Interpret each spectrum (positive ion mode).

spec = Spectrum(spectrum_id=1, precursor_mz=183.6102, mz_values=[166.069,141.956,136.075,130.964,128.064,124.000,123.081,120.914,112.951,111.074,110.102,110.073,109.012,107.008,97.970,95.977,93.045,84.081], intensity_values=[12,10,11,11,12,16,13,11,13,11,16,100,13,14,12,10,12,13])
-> Unknown. It comes off at 105 s.

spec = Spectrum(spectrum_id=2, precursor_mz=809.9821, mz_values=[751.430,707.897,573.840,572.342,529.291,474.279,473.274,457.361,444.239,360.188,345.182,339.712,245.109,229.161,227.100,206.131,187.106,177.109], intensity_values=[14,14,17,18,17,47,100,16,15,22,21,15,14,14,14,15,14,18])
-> Unknown. It comes off at 289 s.

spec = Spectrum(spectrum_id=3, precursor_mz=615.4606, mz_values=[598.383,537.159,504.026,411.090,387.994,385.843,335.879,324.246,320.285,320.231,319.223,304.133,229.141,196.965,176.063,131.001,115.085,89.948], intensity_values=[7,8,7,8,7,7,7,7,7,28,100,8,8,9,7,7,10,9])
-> Ion formula probably C36H64NaO6+. The call may need more than this one scan. It comes off at 417 s.

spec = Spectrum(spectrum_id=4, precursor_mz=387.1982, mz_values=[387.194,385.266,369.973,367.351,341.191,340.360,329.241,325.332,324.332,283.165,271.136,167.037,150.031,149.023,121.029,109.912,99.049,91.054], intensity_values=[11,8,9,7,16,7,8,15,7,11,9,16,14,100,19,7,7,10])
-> Precursor loses CH2O2 to 341.191. Fragments with one fitting formula: 91.054 C7H7+. It comes off at 594 s.

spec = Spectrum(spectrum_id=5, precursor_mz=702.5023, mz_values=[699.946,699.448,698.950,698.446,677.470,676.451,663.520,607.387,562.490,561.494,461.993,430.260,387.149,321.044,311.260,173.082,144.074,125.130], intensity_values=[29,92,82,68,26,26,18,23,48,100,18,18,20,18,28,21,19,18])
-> Ion formula probably C38H73NO8P+. This scan alone may not settle the call. Some main peaks are unassigned, so the spectrum may be mixed. It comes off at 594 s.

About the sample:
Source given for the study: Homo sapiens
Acquired on: maXis
Preparation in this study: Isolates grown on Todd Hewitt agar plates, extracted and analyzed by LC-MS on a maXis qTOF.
Medium: Todd Hewitt agar
Material: clinical isolate from cystic fibrosis patient
Title: CF Strains Todd Hewitt Agar
MassIVE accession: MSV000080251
